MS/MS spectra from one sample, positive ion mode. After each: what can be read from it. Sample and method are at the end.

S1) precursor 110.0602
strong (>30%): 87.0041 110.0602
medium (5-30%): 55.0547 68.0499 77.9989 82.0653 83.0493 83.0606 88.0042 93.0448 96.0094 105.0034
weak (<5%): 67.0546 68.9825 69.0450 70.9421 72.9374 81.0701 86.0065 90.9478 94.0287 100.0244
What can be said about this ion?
The ion is C6H8NO+. A better scan would help confirm this. Much of the strong signal is not assigned to this ion. RT = 8 s

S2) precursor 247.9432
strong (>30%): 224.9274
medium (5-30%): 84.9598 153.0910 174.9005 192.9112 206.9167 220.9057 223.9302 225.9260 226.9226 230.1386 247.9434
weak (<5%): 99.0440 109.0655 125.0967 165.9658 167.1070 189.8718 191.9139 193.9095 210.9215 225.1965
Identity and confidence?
Reads as inorganic or metal-containing ion. RT = 11 s

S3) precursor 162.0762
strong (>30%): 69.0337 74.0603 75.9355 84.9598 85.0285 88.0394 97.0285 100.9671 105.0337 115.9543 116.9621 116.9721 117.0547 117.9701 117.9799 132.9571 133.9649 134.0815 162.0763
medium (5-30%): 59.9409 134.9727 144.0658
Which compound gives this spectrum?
The ion is C6H12NO4+. A better scan would help confirm this. Much of the strong signal is not assigned to this ion. RT = 14 s

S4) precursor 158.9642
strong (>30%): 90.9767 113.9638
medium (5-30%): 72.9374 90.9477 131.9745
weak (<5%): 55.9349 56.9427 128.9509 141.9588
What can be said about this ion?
Reads as inorganic or metal-containing ion. RT = 14 s

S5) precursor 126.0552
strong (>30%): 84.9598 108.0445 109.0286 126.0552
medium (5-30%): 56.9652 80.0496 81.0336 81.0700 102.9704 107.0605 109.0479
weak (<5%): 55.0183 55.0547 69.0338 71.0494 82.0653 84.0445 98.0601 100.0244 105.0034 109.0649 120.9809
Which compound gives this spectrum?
C6H8NO2+; most likely C6H7NO2 as [M+H]+. No structure assigned. Likely class: Phenols. RT = 14 s.
Chance of each structure for C6H7NO2 [M+H]+: 4-aminobenzene-1,3-diol, Nc1ccc(O)cc1O (0.07) | 4-Aminocatechol, Nc1ccc(O)c(O)c1 (0.07) | 3-aminobenzene-1,2-diol, Nc1cccc(O)c1O (0.07) | 2-aminobenzene-1,3-diol, Nc1c(O)cccc1O (0.05) | aminohydroquinone, Nc1cc(O)ccc1O (0.04) | something else (0.70)
Annotated peaks: 80.0496 = C5H6N+ loss of CH2O2 | 81.0336 = C5H5O+ loss of CH3NO | 98.0601 = C5H8NO+ loss of CO | 108.0445 = C6H6NO+ loss of H2O | 109.0286 = C6H5O2+ loss of NH3 | 126.0552 = C6H8NO2+ (precursor)

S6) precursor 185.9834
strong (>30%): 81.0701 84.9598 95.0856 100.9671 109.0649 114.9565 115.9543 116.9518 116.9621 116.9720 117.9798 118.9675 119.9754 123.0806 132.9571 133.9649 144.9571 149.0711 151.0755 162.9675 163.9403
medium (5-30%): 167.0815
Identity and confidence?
Reads as inorganic or metal-containing ion. RT = 15 s

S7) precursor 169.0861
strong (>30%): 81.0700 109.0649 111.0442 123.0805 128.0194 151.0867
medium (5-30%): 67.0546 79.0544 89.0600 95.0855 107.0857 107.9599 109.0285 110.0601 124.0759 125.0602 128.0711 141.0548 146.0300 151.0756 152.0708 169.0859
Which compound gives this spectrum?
C9H13O3+; most likely C9H12O3 as [M+H]+. No structure assigned. RT = 16 s.
Annotated peaks: 67.0546 = C5H7+ | 79.0544 = C6H7+ loss of C3H6O3 | 81.0700 = C6H9+ loss of C3H4O3 | 89.0600 = C4H9O2+ loss of C5H4O | 95.0855 = C7H11+ loss of C2H2O3 | 107.0857 = C8H11+ loss of CH2O3 | 109.0285 = C6H5O2+ loss of C3H8O | 109.0649 = C7H9O+ loss of C2H4O2 | 111.0442 = C6H7O2+ loss of C3H6O | 123.0805 = C8H11O+ loss of CH2O2 | 125.0602 = C7H9O2+ loss of C2H4O | 141.0548 = C7H9O3+ loss of C2H4 | 151.0756 = C9H11O2+ loss of H2O | 169.0859 = C9H13O3+ (precursor)

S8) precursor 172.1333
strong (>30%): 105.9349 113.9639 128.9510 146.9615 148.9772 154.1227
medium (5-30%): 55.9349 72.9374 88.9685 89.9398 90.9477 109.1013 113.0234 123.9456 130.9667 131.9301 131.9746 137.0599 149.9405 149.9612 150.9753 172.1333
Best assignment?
The ion is C9H18NO2+. Much of the strong signal is not assigned to this ion. RT = 17 s

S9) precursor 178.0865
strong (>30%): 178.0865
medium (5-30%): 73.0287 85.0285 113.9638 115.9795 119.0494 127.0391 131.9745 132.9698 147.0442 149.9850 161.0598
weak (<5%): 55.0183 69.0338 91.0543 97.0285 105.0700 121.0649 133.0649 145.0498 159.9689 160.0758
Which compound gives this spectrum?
Mass differences fit NH3 to 161.0598, H2O to 160.0758, CH5N to 147.0442, CH3NO to 133.0649. Low-mass fragments fit 121.0649 C8H9O+, 105.0700 C8H9+, 97.0285 C5H5O2+, 91.0543 C7H7+, 85.0285 C4H5O2+, 73.0287 C3H5O2+, 69.0338 C4H5O+, 55.0183 C3H3O+. Formula: undetermined. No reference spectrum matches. RT = 18 s

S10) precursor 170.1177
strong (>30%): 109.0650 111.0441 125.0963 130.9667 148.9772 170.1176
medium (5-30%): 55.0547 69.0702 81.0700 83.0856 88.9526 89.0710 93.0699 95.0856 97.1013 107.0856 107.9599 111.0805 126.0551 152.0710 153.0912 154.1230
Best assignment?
Tentative composition C9H16NO2+. RT = 19 s.
Annotated peaks: 55.0547 = C4H7+ | 69.0702 = C5H9+ | 81.0700 = C6H9+ loss of C3H7NO2 | 83.0856 = C6H11+ loss of C3H5NO2 | 93.0699 = C7H9+ loss of C2H7NO2 | 95.0856 = C7H11+ loss of C2H5NO2 | 97.1013 = C7H13+ loss of C2H3NO2 | 107.0856 = C8H11+ loss of CH5NO2 | 109.0650 = C7H9O+ loss of C2H7NO | 111.0441 = C6H7O2+ loss of C3H9N | 111.0805 = C7H11O+ loss of C2H5NO | 125.0963 = C8H13O+ loss of CH3NO | 126.0551 = C6H8NO2+ loss of C3H8 | 153.0912 = C9H13O2+ loss of NH3 | 170.1176 = C9H16NO2+ (precursor)

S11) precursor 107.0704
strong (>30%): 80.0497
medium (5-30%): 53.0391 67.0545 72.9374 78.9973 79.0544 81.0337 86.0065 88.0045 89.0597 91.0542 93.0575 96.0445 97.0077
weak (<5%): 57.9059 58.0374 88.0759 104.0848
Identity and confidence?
C4H11O3+; most likely C4H10O3 as [M+H]+. No structure assigned. Much of the strong signal is not assigned to this ion. RT = 20 s

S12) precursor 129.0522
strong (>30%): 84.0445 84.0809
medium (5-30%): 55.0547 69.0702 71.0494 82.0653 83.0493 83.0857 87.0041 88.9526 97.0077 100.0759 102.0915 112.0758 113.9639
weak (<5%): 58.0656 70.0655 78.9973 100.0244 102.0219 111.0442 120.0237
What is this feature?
Mass differences fit C3H6 to 87.0041. Low-mass fragments fit 84.0445 C4H6NO+. Often a marker: 84.0445 (glutamate or glutamine fragment); isomers are possible. Formula: undetermined. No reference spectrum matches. RT = 20 s

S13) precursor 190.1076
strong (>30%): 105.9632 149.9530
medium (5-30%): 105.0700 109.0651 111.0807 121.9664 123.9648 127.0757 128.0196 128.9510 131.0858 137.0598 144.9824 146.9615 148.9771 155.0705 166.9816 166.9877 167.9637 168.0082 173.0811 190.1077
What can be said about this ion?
Tentative composition C8H16NO4+. Much of the strong signal is not assigned to this ion. RT = 21 s

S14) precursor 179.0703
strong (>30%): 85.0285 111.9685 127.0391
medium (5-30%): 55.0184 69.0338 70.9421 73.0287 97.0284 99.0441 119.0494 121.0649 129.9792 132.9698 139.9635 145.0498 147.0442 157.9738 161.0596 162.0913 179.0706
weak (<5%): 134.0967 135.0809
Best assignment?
Mass differences fit CH4O to 147.0442. Low-mass fragments fit 127.0391 C6H7O3+, 121.0649 C8H9O+, 99.0441 C5H7O2+, 97.0284 C5H5O2+, 85.0285 C4H5O2+, 73.0287 C3H5O2+, 69.0338 C4H5O+, 55.0184 C3H3O+. Formula: undetermined. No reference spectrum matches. RT = 23 s

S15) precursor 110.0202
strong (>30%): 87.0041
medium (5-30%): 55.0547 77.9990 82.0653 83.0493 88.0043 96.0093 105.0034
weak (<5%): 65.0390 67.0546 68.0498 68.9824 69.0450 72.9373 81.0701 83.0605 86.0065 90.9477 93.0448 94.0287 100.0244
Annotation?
Probably not a sample metabolite as such: magnesium adduct ion, MgC2H4N3O+. A better scan would help confirm this. RT = 24 s

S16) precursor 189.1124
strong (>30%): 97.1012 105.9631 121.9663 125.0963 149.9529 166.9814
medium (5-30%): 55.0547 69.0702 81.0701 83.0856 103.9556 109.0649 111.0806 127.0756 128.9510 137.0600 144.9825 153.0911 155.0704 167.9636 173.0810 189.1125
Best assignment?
C9H17O4+; most likely C9H16O4 as [M+H]+. No structure assigned. Much of the strong signal is not assigned to this ion. RT = 24 s

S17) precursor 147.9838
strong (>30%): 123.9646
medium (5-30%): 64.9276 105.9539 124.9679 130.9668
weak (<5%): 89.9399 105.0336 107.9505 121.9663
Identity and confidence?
Reads as inorganic or metal-containing ion. RT = 26 s

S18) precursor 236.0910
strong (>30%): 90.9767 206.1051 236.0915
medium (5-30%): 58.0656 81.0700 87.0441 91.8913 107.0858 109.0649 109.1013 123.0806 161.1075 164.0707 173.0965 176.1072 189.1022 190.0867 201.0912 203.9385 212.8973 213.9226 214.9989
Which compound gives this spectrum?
Tentative composition C12H14NO4+. A better scan would help confirm this. RT = 32 s

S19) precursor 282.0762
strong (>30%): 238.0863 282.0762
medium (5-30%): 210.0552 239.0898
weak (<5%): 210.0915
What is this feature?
C16H12NO4+; most likely C16H11NO4 as [M+H]+. No structure assigned. RT = 35 s.
Annotated peaks: 210.0552 = C13H8NO2+ loss of C3H4O2 | 210.0915 = C14H12NO+ loss of C2O3 | 238.0863 = C15H12NO2+ loss of CO2 | 282.0762 = C16H12NO4+ (precursor)

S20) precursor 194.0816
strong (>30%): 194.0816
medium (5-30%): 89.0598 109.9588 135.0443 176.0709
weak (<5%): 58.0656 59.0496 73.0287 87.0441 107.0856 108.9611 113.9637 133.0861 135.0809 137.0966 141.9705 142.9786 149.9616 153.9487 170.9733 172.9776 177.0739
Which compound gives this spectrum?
Tentative composition C10H12NO3+. RT = 39 s.
Annotated peaks: 58.0656 = C3H8N+ | 59.0496 = C3H7O+ | 73.0287 = C3H5O2+ | 87.0441 = C4H7O2+ | 89.0598 = C4H9O2+ | 107.0856 = C8H11+ loss of C2HNO3 | 135.0443 = C8H7O2+ loss of C2H5NO | 135.0809 = C9H11O+ loss of CHNO2 | 176.0709 = C10H10NO2+ loss of H2O | 194.0816 = C10H12NO3+ (precursor)

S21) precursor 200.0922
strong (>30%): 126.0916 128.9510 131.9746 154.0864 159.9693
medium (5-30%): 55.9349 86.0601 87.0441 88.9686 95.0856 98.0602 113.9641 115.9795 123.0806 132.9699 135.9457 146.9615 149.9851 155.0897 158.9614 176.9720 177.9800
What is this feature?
Tentative composition C9H14NO4+. A better scan would help confirm this. Much of the strong signal is not assigned to this ion. RT = 39 s

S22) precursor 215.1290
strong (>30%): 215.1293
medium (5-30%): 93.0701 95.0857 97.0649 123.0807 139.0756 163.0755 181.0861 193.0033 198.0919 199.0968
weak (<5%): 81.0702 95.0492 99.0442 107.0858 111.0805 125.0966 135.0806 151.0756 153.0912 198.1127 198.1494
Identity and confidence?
Low-mass fragments fit 153.0912 C9H13O2+, 139.0756 C8H11O2+, 125.0966 C8H13O+, 123.0807 C8H11O+, 111.0805 C7H11O+, 107.0858 C8H11+, 99.0442 C5H7O2+, 97.0649 C6H9O+, 95.0857 C7H11+, 95.0492 C6H7O+, 93.0701 C7H9+, 81.0702 C6H9+. Formula: undetermined. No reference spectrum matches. RT = 40 s

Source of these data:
Mass spectrometer: Q Exactive
Study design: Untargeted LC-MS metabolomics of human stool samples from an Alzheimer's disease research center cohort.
Run details: run type: pooled QC
Data set: U19 Stanford ADRC Samples
